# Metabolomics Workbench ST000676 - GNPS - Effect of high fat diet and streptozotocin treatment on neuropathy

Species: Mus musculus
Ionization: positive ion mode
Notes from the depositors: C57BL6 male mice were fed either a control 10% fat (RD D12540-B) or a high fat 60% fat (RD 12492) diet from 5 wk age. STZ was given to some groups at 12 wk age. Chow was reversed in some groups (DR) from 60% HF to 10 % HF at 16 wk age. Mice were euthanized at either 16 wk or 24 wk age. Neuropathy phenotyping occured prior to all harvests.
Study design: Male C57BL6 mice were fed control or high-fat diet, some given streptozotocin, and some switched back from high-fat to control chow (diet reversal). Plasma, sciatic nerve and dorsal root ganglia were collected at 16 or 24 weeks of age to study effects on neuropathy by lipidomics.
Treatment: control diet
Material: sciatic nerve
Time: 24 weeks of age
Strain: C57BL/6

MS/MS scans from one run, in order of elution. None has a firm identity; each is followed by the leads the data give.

{"spectrum": 1, "precursor": 870.6960, "rt_s": 516, "productMz": [124.9988,184.0722,606.4503,867.9182,870.6932], "rel_int": [1,12,1,2,100], "assignment": ["C2H6O4P+","C5H15NO4P+","C32H65NO7P+","","C50H97NO8P+ precursor"]}
Call: Likely formula C50H96NO8P ([M+H]+, ion C50H97NO8P+). Likely class: Glycerophospholipids.

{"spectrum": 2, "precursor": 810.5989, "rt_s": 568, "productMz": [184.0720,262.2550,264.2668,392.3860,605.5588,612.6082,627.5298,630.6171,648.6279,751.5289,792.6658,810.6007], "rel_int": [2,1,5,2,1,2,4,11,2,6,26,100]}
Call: Best ion formula, uncertain: C44H86NNaO8P+.

{"spectrum": 3, "precursor": 1064.9050, "rt_s": 580, "productMz": [264.2690,265.2516,401.2881,409.2954,427.3044,602.5847,620.5946,628.6053,638.6084,640.6200,646.6131,664.6270,666.6422,1029.8914,1046.8972,1047.8727,1047.9099,1064.9047], "rel_int": [2,2,2,2,12,4,17,3,31,2,8,3,2,8,70,2,5,100], "assignment": ["","","","","C24H43O6+","C40H76NO2+","C40H78NO3+","","C40H80NO4+","","C42H80NO3+","","","C64H119NO8+•","C64H120NO9+ (H2O lost)","","","C64H122NO10+ precursor"]}
Call: Likely formula C64H121NO10 ([M+H]+, ion C64H122NO10+). Likely class: Sphingolipids. A better scan would help confirm this.
Ranked candidates for C64H121NO10 [M+H]+: CCCCCCC=CCCCCCCCCCC(=O)OC1C(OCC(NC(=O)C(O)CCCCCCCCCCCCCCCCCCCC)C(O)C=CCCCCCCCCCCCCC)OC(CO)C(O)C1O: 26%; none of these: 74%

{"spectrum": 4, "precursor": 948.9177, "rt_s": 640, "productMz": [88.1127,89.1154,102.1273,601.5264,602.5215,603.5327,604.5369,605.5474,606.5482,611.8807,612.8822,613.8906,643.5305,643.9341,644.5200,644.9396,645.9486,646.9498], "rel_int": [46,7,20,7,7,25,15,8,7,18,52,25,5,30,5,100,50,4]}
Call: Low-mass fragments fit 102.1273 C6H16N+, 88.1127 C5H14N+.

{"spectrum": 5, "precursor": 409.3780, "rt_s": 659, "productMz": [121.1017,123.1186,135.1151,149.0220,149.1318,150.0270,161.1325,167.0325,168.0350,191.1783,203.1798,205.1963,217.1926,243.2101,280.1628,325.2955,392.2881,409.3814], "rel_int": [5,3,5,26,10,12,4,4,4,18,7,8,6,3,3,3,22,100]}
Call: Low-mass fragments fit 161.1325 C12H17+, 149.1318 C11H17+, 121.1017 C9H13+.

{"spectrum": 6, "precursor": 716.5588, "rt_s": 664, "productMz": [325.2723,339.2892,356.9742,378.2744,385.0015,392.2987,434.2891,575.5087,601.5183,609.2574,698.5284,698.5471,698.5917,699.4119,699.5036,699.5920,716.5565], "rel_int": [5,31,1,16,1,2,1,6,20,2,2,1,1,1,4,1,100], "assignment": ["C20H37O3+","C21H39O3+","","C19H41NO4P+","","","","","C39H69O4+","","","","","","","","C40H79NO7P+ precursor"]}
Call: Composition C40H79NO7P+; not identified further. Likely class: Glycerophospholipids. A better scan would help confirm this.

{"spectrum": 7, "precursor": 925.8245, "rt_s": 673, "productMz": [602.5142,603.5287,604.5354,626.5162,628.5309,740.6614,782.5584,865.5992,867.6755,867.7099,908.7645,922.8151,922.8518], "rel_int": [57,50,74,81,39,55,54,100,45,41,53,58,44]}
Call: Best ion formula, uncertain: C60H109O6+.
